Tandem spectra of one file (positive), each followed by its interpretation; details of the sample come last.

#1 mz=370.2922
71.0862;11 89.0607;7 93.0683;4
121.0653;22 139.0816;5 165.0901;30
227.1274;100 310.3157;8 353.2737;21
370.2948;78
Small ions: 121.0653 C8H9O+, 89.0607 C4H9O2+, 71.0862 C5H11+. Formula: undetermined. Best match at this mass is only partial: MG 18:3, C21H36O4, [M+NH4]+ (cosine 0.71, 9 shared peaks). Retention 1.7 min.

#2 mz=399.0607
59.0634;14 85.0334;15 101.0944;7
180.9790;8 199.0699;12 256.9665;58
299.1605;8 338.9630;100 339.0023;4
Reads as inorganic or metal-containing ion. Retention 1.7 min.

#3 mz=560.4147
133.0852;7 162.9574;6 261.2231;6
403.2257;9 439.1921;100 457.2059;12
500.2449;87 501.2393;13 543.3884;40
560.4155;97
Likely formula C30H54O8 ([M+NH4]+, ion C30H58NO8+). Retention 1.8 min.

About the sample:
Species: Mus musculus
Treatment: high-fat diet (54% kcal lard)
Strain: BL6 (C57BL/6J)
Genotype: wild type
Method: QTOF positive mode
Material: sciatic nerve
Time: 36 weeks of age
Dataset: Metabolomics Workbench ST000780 - GNPS - High fat diet and sciatic nerves functions
Accession: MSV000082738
